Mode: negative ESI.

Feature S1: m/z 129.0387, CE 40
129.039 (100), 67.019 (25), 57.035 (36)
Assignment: Ion formula probably C5H6NO3-. What was isolated is the M+1 isotope of that ion. The spectrum may be mixed. Elutes at 206 s.

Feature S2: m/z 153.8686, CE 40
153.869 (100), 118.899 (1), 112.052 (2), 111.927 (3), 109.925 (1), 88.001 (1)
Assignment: Likely inorganic or metal-containing ion. Elutes at 202 s.

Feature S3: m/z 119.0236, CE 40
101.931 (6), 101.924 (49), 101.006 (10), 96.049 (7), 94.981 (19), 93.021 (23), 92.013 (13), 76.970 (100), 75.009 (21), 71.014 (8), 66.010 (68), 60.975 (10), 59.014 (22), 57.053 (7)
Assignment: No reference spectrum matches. No formula scored well. Small ions: 75.009 C2H3O3-, 71.014 C3H3O2-, 59.014 C2H3O2-. The spectrum may be mixed. Elutes at 195 s.

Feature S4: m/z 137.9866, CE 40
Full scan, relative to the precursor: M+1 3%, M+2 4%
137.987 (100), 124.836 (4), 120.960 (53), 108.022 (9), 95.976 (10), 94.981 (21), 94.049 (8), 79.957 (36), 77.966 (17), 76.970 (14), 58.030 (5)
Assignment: Ion formula probably C2H4NO4S-. Elutes at 193 s.
Annotated peaks: 58.030: C2H4NO- (SO3 lost); 76.970: CHO2S- (CH3NO2 lost); 94.981: CH3O3S- (HNCO lost); 120.960: C2HO4S- (NH3 lost); 137.987: C2H4NO4S- (precursor)

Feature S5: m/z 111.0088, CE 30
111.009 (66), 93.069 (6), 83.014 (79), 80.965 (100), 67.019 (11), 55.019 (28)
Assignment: Ion C5H3O3-, likely [M-H]- of C5H4O3; structure open. The spectrum may be mixed. Elutes at 207 s.
Annotated peaks: 55.019: C3H3O- (C2O2 lost); 67.019: C4H3O- (CO2 lost); 83.014: C4H3O2- (CO lost); 111.009: C5H3O3- (precursor)
Candidates for C5H4O3 [M-H]-, with the chance of each: 0.30 3-hydroxy-2H-pyran-2-one, O=c1occcc1O; 0.14 5-hydroxyfuran-2-carbaldehyde, O=Cc1ccc(O)o1; 0.11 2-hydroxyfuran-3-carbaldehyde, O=Cc1ccoc1O; 0.11 5-hydroxypyran-2-one, O=c1ccc(O)co1; 0.34 something else

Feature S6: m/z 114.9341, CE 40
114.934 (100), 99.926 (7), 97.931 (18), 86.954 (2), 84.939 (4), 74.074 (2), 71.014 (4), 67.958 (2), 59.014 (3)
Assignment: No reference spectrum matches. No formula scored well. The spectrum may be mixed. Elutes at 194 s.

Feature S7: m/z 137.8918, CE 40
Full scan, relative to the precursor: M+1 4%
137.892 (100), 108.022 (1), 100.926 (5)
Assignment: Likely inorganic or metal-containing ion. Elutes at 212 s.

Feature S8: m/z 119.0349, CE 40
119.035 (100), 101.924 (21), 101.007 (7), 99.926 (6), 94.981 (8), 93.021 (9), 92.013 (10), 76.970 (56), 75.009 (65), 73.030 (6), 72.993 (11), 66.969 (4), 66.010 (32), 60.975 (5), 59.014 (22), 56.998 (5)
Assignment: Ion formula C4H7O4-; adduct and structure open. This ion alone may not settle the call. The spectrum may be mixed. Elutes at 185 s.

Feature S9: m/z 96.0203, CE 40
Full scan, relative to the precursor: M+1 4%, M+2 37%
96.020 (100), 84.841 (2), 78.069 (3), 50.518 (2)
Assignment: Ion formula probably C3H2N3O-. This scan alone may not settle the call. Elutes at 221 s.

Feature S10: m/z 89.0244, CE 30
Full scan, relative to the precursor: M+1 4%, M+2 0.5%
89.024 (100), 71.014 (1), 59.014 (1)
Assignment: Tentatively Glyceraldehyde, O=CC(O)CO or a related isomer (C3H6O3, [M-H]-). Elutes at 204 s.
Annotated peaks: 59.014: C2H3O2- (CH2O lost); 71.014: C3H3O2- (H2O lost); 89.024: C3H5O3- (precursor)
Candidates for C3H6O3 [M-H]-, with the chance of each: 0.30 Lactic acid, CC(O)C(=O)O; 0.23 Glyceraldehyde, O=CC(O)CO; 0.47 something else

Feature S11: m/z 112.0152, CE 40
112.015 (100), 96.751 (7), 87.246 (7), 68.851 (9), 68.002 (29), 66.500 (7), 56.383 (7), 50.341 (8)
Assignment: Ion formula C3H2N3O2-; adduct and structure open. This scan alone may not settle the call. The spectrum may be mixed. Elutes at 227 s.

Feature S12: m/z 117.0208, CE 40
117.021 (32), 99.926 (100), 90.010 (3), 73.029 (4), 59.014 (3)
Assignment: Likely inorganic or metal-containing ion. The spectrum may be mixed. Elutes at 217 s.

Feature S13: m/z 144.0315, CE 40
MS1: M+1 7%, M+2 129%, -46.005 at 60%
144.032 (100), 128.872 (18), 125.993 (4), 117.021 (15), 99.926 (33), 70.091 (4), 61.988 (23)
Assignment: Ion formula probably C6H2N5-. Elutes at 190 s.

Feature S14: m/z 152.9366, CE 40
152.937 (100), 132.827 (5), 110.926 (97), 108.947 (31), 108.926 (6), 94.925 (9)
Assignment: Likely inorganic or metal-containing ion. Elutes at 202 s.

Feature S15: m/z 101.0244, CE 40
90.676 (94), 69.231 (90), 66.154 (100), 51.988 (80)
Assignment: Ion formula C4H5O3-; adduct and structure open. This scan alone may not settle the call. The spectrum may be mixed. Elutes at 225 s.

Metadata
Instrument: Thermo Orbitrap Exploris 120
Run type: pooled QC
Sample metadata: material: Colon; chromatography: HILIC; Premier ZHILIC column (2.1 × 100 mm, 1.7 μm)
Title: In Vivo Metabolic Flux Analysis of Glycolysis and the Pentose Phosphate Pathway Using U-¹³C-Glucose Stable Isotope Tracing
